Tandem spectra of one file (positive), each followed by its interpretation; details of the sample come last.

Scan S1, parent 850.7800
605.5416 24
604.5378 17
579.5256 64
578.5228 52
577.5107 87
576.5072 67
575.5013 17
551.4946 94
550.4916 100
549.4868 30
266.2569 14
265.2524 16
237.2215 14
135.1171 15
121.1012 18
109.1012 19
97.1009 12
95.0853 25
Ion formula probably C53H102NO6+. The selected precursor is its M+2 isotope peak. Eluted at 1663 s.

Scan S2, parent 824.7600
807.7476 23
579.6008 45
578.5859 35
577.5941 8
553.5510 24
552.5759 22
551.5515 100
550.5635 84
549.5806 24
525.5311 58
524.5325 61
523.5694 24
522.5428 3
Ion formula probably C51H100NO6+. The selected precursor is its M+2 isotope peak. Eluted at 1665 s.

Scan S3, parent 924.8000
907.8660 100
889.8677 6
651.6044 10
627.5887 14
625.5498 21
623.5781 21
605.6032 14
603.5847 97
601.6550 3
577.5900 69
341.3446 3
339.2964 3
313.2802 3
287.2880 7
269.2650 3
Ion formula probably C59H106NO6+. This scan alone may not settle the call. Eluted at 1667 s.
Peak formulas, by exact mass: 623.5781 = C43H75O2+; 605.6032 = C44H77+; 603.5847 = C44H75+; 577.5900 = C39H77O2+

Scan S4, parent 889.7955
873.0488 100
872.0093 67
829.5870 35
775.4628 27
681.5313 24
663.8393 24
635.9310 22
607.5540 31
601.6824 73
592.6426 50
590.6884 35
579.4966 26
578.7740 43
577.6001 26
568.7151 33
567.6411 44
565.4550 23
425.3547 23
Ion formula probably C55H105N2O6+. Another ion of the same compound would help confirm this. Eluted at 1669 s.

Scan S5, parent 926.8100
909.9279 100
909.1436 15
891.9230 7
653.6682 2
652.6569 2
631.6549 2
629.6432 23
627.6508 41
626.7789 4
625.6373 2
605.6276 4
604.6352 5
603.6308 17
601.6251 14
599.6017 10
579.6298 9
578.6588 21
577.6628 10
Ion formula C59H106NO6+; adduct and structure open. The selected precursor is its M+2 isotope peak. Eluted at 1671 s.

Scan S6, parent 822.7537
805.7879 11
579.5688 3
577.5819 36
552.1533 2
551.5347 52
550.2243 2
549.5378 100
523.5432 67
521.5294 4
Ion formula probably C51H100NO6+. Eluted at 1673 s.

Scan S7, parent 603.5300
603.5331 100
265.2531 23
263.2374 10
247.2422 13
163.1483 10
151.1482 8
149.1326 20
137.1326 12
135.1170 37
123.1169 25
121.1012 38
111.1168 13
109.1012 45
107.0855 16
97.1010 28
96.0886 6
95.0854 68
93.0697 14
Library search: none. Formula: undetermined. By mass alone: 163.1483 C12H19+, 151.1482 C11H19+, 149.1326 C11H17+, 137.1326 C10H17+, 135.1170 C10H15+, 123.1169 C9H15+, 121.1012 C9H13+, 111.1168 C8H15+, 109.1012 C8H13+, 107.0855 C8H11+, 97.1010 C7H13+, 95.0854 C7H11+, 93.0697 C7H9+. Eluted at 1675 s.

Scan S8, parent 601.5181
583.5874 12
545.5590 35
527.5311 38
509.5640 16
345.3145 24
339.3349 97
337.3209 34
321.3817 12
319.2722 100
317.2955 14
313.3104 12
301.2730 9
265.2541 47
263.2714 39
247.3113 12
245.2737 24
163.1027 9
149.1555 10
Ion formula probably C39H69O4+. This scan alone may not settle the call. Eluted at 1677 s.

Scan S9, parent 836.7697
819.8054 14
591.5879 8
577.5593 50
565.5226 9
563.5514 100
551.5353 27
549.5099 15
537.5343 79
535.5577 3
Ion formula C52H102NO6+; adduct and structure open. This scan alone may not settle the call. Eluted at 1679 s.

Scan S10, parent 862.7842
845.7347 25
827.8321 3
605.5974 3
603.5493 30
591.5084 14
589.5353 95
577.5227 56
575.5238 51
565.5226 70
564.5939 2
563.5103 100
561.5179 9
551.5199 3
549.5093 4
Ion formula C54H104NO6+; adduct and structure open. This scan alone may not settle the call. Eluted at 1687 s.

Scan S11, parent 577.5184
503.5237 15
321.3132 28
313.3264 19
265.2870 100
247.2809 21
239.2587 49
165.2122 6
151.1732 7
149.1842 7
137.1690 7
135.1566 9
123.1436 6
Ion formula C37H69O4+; adduct and structure open. This scan alone may not settle the call. Eluted at 1691 s.

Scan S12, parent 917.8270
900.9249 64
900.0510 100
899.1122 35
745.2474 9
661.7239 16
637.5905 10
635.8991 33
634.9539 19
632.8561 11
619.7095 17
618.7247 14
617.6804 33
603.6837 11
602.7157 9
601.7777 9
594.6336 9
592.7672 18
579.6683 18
Ion formula probably C57H109N2O6+. This scan alone may not settle the call. Eluted at 1693 s.

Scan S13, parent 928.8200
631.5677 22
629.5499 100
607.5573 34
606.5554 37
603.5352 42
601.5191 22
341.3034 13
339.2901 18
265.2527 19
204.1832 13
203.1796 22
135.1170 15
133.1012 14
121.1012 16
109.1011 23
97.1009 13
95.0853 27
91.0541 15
Ion formula probably C59H108NO6+. Eluted at 1693 s.

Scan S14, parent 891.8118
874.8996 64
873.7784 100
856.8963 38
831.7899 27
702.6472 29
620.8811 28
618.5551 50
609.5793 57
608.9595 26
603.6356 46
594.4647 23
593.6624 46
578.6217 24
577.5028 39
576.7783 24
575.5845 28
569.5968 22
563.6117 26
Ion formula probably C55H107N2O6+. Another ion of the same compound would help confirm this. Eluted at 1696 s.

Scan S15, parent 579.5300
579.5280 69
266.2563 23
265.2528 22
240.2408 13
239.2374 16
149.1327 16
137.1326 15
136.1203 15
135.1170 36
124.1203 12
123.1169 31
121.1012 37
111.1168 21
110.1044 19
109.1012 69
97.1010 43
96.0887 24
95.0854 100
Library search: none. Formula: undetermined. By mass alone: 149.1327 C11H17+, 137.1326 C10H17+, 135.1170 C10H15+, 123.1169 C9H15+, 121.1012 C9H13+, 111.1168 C8H15+, 109.1012 C8H13+, 97.1010 C7H13+, 95.0854 C7H11+. Eluted at 1697 s.

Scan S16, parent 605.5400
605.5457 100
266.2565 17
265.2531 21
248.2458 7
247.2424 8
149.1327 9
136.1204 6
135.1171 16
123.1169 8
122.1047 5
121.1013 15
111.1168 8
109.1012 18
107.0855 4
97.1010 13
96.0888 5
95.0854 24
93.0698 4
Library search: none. Tentative formulas, best first: C41H69N2O+ (score 0.16, explains 71%). By mass alone: 149.1327 C11H17+, 135.1171 C10H15+, 123.1169 C9H15+, 121.1013 C9H13+, 111.1168 C8H15+, 109.1012 C8H13+, 107.0855 C8H11+, 97.1010 C7H13+, 95.0854 C7H11+, 93.0698 C7H9+. Eluted at 1697 s.

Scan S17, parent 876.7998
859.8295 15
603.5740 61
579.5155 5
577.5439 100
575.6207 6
Ion formula C55H106NO6+; adduct and structure open. Class: Glycerolipids. This scan alone may not settle the call. Eluted at 1699 s.

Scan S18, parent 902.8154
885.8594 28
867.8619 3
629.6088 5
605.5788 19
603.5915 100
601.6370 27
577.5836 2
Ion formula C57H108NO6+; adduct and structure open. This scan alone may not settle the call. Eluted at 1699 s.

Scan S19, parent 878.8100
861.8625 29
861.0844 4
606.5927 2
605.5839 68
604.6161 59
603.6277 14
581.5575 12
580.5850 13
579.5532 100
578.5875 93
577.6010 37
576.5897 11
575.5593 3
Ion formula probably C55H106NO6+. The selected precursor is its M+2 isotope peak. Eluted at 1701 s.

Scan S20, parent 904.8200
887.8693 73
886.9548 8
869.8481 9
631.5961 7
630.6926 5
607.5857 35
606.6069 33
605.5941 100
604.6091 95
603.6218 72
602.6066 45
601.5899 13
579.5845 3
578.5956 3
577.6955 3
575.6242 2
Ion formula probably C57H108NO6+. The selected precursor is its M+2 isotope peak. Eluted at 1703 s.

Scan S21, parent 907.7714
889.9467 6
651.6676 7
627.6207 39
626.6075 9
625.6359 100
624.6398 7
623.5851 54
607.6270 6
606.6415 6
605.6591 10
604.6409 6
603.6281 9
Ion formula C57H104NaO6+; adduct and structure open. This scan alone may not settle the call. Eluted at 1703 s.

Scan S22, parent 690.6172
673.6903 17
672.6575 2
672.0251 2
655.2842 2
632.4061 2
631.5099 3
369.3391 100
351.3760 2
Ion formula probably C47H80NO2+. This scan alone may not settle the call. Eluted at 1705 s.
Peak formulas, by exact mass: 369.3391 = C26H43N+•

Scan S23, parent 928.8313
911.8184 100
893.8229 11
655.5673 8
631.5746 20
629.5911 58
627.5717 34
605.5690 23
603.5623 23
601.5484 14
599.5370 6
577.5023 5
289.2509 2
Ion formula probably C59H110NO6+. This scan alone may not settle the call. Eluted at 1705 s.

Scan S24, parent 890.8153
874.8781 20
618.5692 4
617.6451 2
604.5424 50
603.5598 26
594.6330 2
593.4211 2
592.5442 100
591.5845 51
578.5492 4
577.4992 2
Ion formula C56H108NO6+; adduct and structure open. Class: Glycerolipids. This scan alone may not settle the call. Eluted at 1705 s.
Peak formulas, by exact mass: 618.5692 = C36H76NO6+; 604.5424 = C39H72O4+•; 603.5598 = C39H73NO3+•

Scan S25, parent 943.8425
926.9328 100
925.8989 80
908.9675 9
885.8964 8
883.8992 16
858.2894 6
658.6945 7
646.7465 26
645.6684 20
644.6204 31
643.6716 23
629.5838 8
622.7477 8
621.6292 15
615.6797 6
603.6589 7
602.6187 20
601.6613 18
Ion formula probably C59H111N2O6+. Another ion of the same compound would help confirm this. Eluted at 1709 s.

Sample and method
MS platform: LTQ Velos ETD
This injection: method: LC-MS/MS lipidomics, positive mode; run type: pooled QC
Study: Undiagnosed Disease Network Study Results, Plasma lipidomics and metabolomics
